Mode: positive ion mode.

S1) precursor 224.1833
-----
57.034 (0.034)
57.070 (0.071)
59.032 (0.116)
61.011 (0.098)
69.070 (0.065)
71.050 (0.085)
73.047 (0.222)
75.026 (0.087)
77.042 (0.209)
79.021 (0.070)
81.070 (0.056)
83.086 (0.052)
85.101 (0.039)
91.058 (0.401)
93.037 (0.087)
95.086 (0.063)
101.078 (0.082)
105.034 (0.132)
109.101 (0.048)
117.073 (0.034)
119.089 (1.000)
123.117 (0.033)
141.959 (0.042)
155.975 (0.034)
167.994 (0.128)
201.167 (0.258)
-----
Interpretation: Formula: undetermined. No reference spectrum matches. Retention 6.9 min.

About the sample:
Mass spectrometer: Q Exactive
Study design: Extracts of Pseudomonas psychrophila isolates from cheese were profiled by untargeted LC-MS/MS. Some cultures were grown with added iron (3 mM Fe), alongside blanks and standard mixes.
Run type: blank
Method: C18 RP, positive, Q Exactive
Dataset: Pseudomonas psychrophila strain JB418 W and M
Tags: bacteria, cheese culture
MassIVE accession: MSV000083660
